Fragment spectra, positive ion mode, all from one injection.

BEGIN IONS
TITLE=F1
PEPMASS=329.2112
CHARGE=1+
85.0651 559 C5H9O+
95.0858 180 C7H11+
119.0857 167 C9H11+
133.1013 166 C10H13+
145.1013 214 C11H13+
157.1014 168 C12H13+
171.1171 182 C13H15+
185.1328 174 C14H17+
197.1323 204 C15H17+
209.1329 220 C16H17+
265.1949 238 C20H25+ (loss of CH2O2 + H2O)
283.2058 565 C20H27O+ (loss of CH2O2)
311.1993 622
329.2116 999 precursor
END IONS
The ion is C21H29O3+. Estimated probability 1.00. Observed at 260 s.

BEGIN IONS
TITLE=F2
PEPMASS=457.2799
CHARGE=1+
81.0702 65 C6H9+
93.0699 104 C7H9+
95.0857 71 C7H11+
107.0859 86 C8H11+
109.1012 170 C8H13+
121.1014 102 C9H13+
135.1178 66 C10H15+
147.1172 73 C11H15+
159.1173 73 C12H15+
161.1332 67 C12H17+
165.1027 628 C9H13N2O+
173.1328 76 C13H17+
180.1021 999 C10H14NO2+
417.1577 206
END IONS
Ion formula probably C25H37N4O4+. Estimated probability 0.51. Observed at 262 s.

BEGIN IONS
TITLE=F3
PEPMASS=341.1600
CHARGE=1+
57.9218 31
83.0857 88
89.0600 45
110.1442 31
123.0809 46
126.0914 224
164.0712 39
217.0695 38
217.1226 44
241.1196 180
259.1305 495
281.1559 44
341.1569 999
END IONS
Small ions: 126.0914 C7H12NO+, 123.0809 C8H11O+, 89.0600 C4H9O2+, 83.0857 C6H11+. Formula: undetermined. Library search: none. Observed at 193 s.

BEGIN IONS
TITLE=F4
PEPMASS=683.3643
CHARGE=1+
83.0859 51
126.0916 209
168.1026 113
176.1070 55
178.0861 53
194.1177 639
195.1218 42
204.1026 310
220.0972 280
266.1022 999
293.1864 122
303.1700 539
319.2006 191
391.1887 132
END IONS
Small ions: 168.1026 C9H14NO2+, 126.0916 C7H12NO+, 83.0859 C6H11+. Formula: undetermined. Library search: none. Observed at 260 s.

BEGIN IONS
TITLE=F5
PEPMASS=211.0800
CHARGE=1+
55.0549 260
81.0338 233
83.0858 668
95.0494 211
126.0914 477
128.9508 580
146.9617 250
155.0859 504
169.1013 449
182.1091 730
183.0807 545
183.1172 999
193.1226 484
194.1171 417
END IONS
Small ions: 95.0494 C6H7O+, 83.0858 C6H11+, 81.0338 C5H5O+, 55.0549 C4H7+. Formula: undetermined. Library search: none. Observed at 170 s.

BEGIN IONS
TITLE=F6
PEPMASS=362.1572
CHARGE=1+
97.0652 46 C6H9O+
127.0752 148 C7H11O2+
148.0737 152 C7H11NNaO+
151.0756 808 C9H11O2+
229.1225 51 C15H17O2+
231.0324 999
232.0346 67
234.1107 226 C11H17NNaO3+
239.0523 58 C9H12NaO6+
247.1334 253 C15H19O3+
265.1418 57 C13H22NaO4+ (loss of C4H3NO2)
327.0904 236
345.1014 164
362.1590 422 precursor
END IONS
Ion formula probably C17H25NNaO6+. This ion alone may not settle the call. Estimated probability 0.83. Observed at 212 s.

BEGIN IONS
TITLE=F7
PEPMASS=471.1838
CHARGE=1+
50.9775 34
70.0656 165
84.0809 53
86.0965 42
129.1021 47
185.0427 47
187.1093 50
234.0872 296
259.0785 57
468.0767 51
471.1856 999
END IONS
Small ions: 129.1021 C6H13N2O+, 86.0965 C5H12N+, 84.0809 C5H10N+, 70.0656 C4H8N+. Commonly read as 84.0809 (lysine or pipecolate immonium), 70.0656 (proline immonium), though other structures fit. Formula: undetermined. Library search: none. Observed at 150 s.

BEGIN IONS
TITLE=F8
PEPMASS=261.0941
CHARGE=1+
91.0542 98 C7H7+
107.0491 146 C7H7O+
107.0857 24 C8H11+
119.0858 23 C9H11+
121.0650 52 C8H9O+
137.0424 193 C8H9S+
139.0216 92 C7H7OS+
145.1012 26 C11H13+
159.1177 23 C12H15+
187.1486 24
215.1443 27
215.1803 25
243.1378 33
261.0946 999 precursor
END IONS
C15H17O2S+; most likely C15H16O2S as [M+H]+. No structure assigned. Estimated probability 0.80. Observed at 242 s.

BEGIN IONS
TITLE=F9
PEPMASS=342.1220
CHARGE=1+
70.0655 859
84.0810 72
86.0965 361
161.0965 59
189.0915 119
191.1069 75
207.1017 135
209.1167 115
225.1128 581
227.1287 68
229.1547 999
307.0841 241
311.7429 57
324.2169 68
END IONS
Ion formula probably C12H24NO8S+. Much of the strong signal is not assigned to this ion. Observed at 161 s.

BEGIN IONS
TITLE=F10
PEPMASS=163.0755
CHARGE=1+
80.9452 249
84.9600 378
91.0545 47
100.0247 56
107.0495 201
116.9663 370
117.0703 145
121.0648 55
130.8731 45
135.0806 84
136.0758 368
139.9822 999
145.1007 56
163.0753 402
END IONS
The ion is C10H11O2+. Much of the strong signal is not assigned to this ion. Observed at 136 s.

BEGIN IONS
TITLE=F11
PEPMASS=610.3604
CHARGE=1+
83.0859 29
89.0632 21
108.0810 327 C7H10N+
126.0915 100 C7H12NO+
140.0679 24
150.0915 228 C9H12NO+
168.1022 999 C9H14NO2+
180.1020 36
215.8226 23
258.1602 38
275.1738 37
296.3471 25
303.1707 229 C17H23N2O3+
610.3598 382 precursor
END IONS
Ion formula probably C33H48N5O6+. Class: Tetrapyrroles and derivatives. Estimated probability 0.73. Observed at 239 s.

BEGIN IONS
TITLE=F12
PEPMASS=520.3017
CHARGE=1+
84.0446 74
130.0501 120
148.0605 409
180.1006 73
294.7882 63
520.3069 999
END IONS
Small ions: 130.0501 C5H8NO3+, 84.0446 C4H6NO+. Commonly read as 84.0446 (glutamate or glutamine fragment), though other structures fit. Formula: undetermined. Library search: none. Observed at 273 s.

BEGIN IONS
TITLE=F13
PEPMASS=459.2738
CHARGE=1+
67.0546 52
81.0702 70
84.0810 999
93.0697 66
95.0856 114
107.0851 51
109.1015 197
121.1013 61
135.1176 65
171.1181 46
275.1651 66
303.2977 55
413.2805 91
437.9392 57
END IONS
Small ions: 135.1176 C10H15+, 121.1013 C9H13+, 109.1015 C8H13+, 107.0851 C8H11+, 95.0856 C7H11+, 93.0697 C7H9+, 84.0810 C5H10N+, 81.0702 C6H9+, 67.0546 C5H7+. Commonly read as 84.0810 (lysine or pipecolate immonium), though other structures fit. Formula: undetermined. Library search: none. Observed at 236 s.

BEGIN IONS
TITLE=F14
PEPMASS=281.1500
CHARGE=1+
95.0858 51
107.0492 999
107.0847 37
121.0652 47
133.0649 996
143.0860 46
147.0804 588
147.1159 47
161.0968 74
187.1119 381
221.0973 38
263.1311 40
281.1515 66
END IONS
Small ions: 107.0492 C7H7O+, 95.0858 C7H11+. Formula: undetermined. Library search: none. Observed at 221 s.

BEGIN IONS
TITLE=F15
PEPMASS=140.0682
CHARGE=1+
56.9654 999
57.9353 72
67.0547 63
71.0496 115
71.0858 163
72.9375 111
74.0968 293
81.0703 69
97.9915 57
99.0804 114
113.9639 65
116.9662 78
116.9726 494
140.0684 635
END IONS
Small ions: 71.0858 C5H11+, 71.0496 C4H7O+. Formula: undetermined. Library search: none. Observed at 230 s.

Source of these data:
Sample origin: Rattus norvegicus
Mass spectrometer: Q Exactive
Preparation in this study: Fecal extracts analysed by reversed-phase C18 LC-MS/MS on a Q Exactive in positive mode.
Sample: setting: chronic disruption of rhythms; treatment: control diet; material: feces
Title: ONR Primary - Rat - fecal
